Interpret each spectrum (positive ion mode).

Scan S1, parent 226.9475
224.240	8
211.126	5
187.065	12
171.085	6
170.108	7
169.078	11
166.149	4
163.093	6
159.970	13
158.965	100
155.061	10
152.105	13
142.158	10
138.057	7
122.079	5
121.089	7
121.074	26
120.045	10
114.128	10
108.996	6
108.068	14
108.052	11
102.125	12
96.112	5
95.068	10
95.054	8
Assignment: No confident formula. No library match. RT = 1.5 min

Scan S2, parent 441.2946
441.297	96	C26H42NaO4+ (precursor)
315.155	12	C17H24NaO4+
311.007	4
292.202	3
236.033	11
226.950	4
222.017	6
176.037	5
175.034	100	C8H8NaO3+
158.966	4
Assignment: [M+Na]+ of C26H42O4; a weak lead is Diisononyl phthalate, CC(C)CCCCCCOC(=O)c1ccccc1C(=O)OCCCCCCC(C)C or something close to it. RT = 1.5 min.
Chance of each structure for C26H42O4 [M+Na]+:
- 50% Diisononyl phthalate, CC(C)CCCCCCOC(=O)c1ccccc1C(=O)OCCCCCCC(C)C
- 50% something else

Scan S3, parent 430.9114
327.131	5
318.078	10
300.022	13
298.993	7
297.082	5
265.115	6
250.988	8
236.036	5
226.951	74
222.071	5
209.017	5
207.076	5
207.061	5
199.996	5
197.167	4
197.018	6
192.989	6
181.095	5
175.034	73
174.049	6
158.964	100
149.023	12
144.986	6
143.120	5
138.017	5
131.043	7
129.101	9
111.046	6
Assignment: Reads as inorganic or metal-containing ion. A better scan would help confirm this. RT = 1.6 min

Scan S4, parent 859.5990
783.214	4
631.168	8
480.126	8
479.123	38
442.301	13
441.297	40
395.065	4
327.080	16
236.033	4
176.038	10
175.034	100	C8H8NaO3+
Assignment: Ion formula C52H84NaO8+; adduct and structure open. A better scan would help confirm this. RT = 1.6 min.
Chance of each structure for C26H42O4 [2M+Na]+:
- 29% Diisononyl phthalate, CC(C)CCCCCCOC(=O)c1ccccc1C(=O)OCCCCCCC(C)C
- 5% Dinonyl phthalate, CCCCCCCCCOC(=O)c1ccccc1C(=O)OCCCCCCCCC
- 4% bis(2-ethylheptyl) benzene-1,2-dicarboxylate, CCCCCC(CC)COC(=O)c1ccccc1C(=O)OCC(CC)CCCCC
- 4% bis(2,6-dimethylheptyl) benzene-1,2-dicarboxylate, CC(C)CCCC(C)COC(=O)c1ccccc1C(=O)OCC(C)CCCC(C)C
- 3% Di(2,6-dimethyl-4-heptyl) phthalate, CC(C)CC(CC(C)C)OC(=O)c1ccccc1C(=O)OC(CC(C)C)CC(C)C
- 55% something else

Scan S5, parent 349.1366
315.154	23
267.133	55	C13H19N2O4+
245.935	28
221.126	33	C12H17N2O2+
218.084	45
199.925	28
195.121	14
188.069	26	C11H10NO2+
176.037	21
175.034	100	C5H7N2O5+
170.082	33	C8H12NO3+
159.046	18
156.081	32	C11H10N+
146.061	18	C9H8NO+
144.079	38	C10H10N+
140.069	14	C7H10NO2+
138.054	14	C7H8NO2+
137.022	48	C7H5O3+
132.101	16	C6H14NO2+
130.086	13	C6H12NO2+
130.063	26	C9H8N+
130.047	14
118.063	14	C8H8N+
112.085	36
110.060	26	C6H8NO+
108.043	17	C6H6NO+
96.062	34
95.059	90	C5H7N2+
Assignment: [M+H-H2O]+ of C17H22N2O7; a weak lead is 1-beta-D-Glucopyranosyl-L-tryptophan, NC(Cc1cn(C2OC(CO)C(O)C(O)C2O)c2ccccc12)C(=O)O or something close to it. Another ion of the same compound would help confirm this. RT = 1.7 min

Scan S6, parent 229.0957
212.119	5
211.090	17
210.075	3
169.079	32
163.088	4
150.078	6
136.099	3
135.091	9
122.080	13
121.075	100	C7H9N2+
108.067	6
107.059	5	C6H7N2+
Assignment: Best ion formula, uncertain: C13H13N2O2+. RT = 1.8 min

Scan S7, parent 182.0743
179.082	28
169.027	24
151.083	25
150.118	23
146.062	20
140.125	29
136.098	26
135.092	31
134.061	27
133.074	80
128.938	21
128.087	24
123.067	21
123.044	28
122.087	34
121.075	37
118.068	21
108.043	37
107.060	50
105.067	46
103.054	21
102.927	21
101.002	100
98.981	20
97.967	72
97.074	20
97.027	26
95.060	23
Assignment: By mass alone: 95.060 C5H7N2+. No confident formula. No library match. RT = 1.8 min

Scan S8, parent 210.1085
193.134	23
154.073	23
151.122	100
151.093	12
150.091	47	C9H12NO+
147.061	10
138.128	13	C9H16N+
136.099	69
135.091	20
133.063	70	C9H9O+
132.081	34	C9H10N+
131.048	12	C9H7O+
130.065	13	C9H8N+
129.069	30	C10H9+
128.061	19
123.091	19
121.075	39
120.079	25	C8H10N+
117.055	16	C5H9O3+
115.053	20	C9H7+
114.092	15	C6H12NO+
111.038	11
109.075	9
105.068	30	C8H9+
105.045	7
103.054	15	C8H7+
98.061	13	C5H8NO+
95.060	14
Assignment: Best ion formula, uncertain: C11H16NO3+. A better scan would help confirm this. RT = 1.8 min

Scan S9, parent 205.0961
203.084	38
202.080	28
190.077	33
155.059	19	C10H7N2+
150.091	19	C9H12NO+
147.065	18
146.059	91	C9H8NO+
144.080	37	C10H10N+
143.064	23
142.067	20
133.064	45	C9H9O+
132.079	100	C9H10N+ (*Cc1c[nH]c2ccccc12)
130.065	36	C9H8N+ indolylmethyl (quinolinium)
129.069	34	C10H9+
128.062	36
127.052	21	C10H7+
120.079	32	C8H10N+
119.065	18
118.064	94	C8H8N+ (*c1c[nH]c2ccccc12)
117.056	35
115.053	56	C9H7+
107.060	23	C6H7N2+
107.050	21	C7H7O+
105.069	26	C8H9+
105.043	21	C6H5N2+
103.052	28	C8H7+
95.058	14	C5H7N2+
95.048	14	C6H7O+
Assignment: Likely Tryptophan, NC(Cc1c[nH]c2ccccc12)C(=O)O (C11H12N2O2, [M+H]+). RT = 1.9 min.
Chance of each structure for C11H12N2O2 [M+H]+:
- 74% Tryptophan, NC(Cc1c[nH]c2ccccc12)C(=O)O
- 26% something else

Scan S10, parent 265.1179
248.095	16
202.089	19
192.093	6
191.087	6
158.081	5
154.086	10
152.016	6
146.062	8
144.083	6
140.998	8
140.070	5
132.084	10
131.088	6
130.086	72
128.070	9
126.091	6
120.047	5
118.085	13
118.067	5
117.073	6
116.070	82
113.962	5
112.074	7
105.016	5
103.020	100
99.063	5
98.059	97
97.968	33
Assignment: By mass alone: 118.085 C5H12NO2+, 116.070 C5H10NO2+. Tentative formulas, best first: C10H21N2O4S+ 0.49. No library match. RT = 1.9 min

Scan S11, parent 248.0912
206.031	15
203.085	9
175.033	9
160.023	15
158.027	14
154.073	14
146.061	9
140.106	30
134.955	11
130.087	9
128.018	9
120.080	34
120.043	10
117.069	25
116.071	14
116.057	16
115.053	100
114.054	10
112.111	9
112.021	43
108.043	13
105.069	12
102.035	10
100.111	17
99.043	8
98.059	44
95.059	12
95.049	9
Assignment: Losses from the precursor: C6H10O4 to 102.035. By mass alone: 116.071 C5H10NO2+, 112.111 C7H14N+, 100.111 C6H14N+. No confident formula. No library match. RT = 1.9 min

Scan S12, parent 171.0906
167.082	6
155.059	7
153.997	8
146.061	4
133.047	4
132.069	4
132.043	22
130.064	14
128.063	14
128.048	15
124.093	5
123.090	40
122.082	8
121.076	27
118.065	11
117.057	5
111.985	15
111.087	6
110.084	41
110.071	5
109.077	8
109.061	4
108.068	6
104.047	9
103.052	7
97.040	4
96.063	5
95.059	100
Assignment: Tentative formulas, best first: C11H11N2+ 0.78. The first would be C11H10N2 as [M+H]+. Under C11H11N2+: main product ions: 155.059 C10H7N2+, 130.064 C9H8N+, 128.048 C9H6N+, 121.076 C7H9N2+, 118.065 C8H8N+, 104.047 C7H6N+, 103.052 C8H7+, 95.059 C5H7N2+. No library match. RT = 2.0 min

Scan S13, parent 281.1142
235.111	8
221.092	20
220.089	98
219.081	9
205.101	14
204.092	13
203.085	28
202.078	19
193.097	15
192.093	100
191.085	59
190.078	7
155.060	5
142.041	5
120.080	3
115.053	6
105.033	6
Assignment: Best ion formula, uncertain: C13H17N2O5+. A better scan would help confirm this. Much of the strong signal is not assigned to this ion. RT = 2.0 min

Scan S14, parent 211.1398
211.143	9	C11H19N2O2+ (precursor)
193.135	9	C11H17N2O+
165.138	7	C10H17N2+
154.074	3
152.126	12
151.122	100	C9H15N2+
150.091	8	C9H12NO+
138.129	3
137.103	6
136.099	47
135.092	10	C8H11N2+
133.064	10	C9H9O+
132.081	11	C9H10N+
131.049	4
129.069	6	C10H9+
123.090	8	C7H11N2+
122.082	5
121.076	7	C7H9N2+
120.079	3
111.037	3
109.076	3
105.068	4	C8H9+
103.053	6	C8H7+
98.059	8	C5H8NO+
95.060	5	C5H7N2+
Assignment: C11H19N2O2+; most likely C11H18N2O2 as [M+H]+. No structure assigned. RT = 2.1 min

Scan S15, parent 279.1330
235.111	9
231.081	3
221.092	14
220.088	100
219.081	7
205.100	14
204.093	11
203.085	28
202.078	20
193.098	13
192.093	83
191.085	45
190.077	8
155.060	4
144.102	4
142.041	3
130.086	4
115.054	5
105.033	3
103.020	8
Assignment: Tentative formulas, best first: C19H19O2+ 0.20. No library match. RT = 3.5 min

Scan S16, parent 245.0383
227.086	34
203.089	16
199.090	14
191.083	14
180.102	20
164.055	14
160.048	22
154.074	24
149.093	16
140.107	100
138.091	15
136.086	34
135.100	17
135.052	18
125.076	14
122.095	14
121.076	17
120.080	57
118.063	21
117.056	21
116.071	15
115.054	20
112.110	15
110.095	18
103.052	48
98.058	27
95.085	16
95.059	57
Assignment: No confident formula. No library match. RT = 3.7 min

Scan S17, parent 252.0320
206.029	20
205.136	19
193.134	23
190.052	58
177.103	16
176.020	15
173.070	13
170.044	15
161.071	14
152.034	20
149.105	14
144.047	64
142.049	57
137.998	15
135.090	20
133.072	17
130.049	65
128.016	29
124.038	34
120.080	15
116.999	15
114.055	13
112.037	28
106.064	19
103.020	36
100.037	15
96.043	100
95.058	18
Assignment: Losses from the precursor: CH2O2 to 206.029. Tentative formulas, best first: C8H14NO4S2+ 0.24. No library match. RT = 3.8 min

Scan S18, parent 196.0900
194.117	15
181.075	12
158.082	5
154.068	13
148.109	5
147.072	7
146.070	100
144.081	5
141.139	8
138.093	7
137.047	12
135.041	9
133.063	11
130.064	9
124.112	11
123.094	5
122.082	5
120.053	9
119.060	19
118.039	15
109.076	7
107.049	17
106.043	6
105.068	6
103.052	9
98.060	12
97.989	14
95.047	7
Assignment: No confident formula. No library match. RT = 3.9 min

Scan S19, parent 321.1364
318.066	13
299.144	10
275.143	22
266.137	27
255.076	12
230.069	14
228.098	45	C12H15NNaO2+
222.057	12
211.071	16
190.086	40	C11H12NO2+
174.056	38	C10H8NO2+
173.063	36
171.045	12
157.076	18	C10H9N2+
152.056	10	C4H10NO5+
150.058	10
149.077	11
148.075	61	C9H10NO+
145.066	11	C10H9O+
133.060	23
132.050	10
131.048	100	C9H7O+
130.064	12	C9H8N+
128.106	16	C7H14NO+
115.097	27
107.047	66
98.071	26
96.044	10	C5H6NO+
Assignment: Best ion formula, uncertain: C14H22N2NaO5+. Another ion of the same compound would help confirm this. RT = 4.0 min

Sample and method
Species: Photorhabdus or Xenorhabdus
Instrument: impact
Preparation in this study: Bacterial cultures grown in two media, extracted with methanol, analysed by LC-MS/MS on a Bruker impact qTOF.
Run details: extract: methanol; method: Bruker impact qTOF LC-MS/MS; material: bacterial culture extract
Data set: PhotoXeno Thai screen
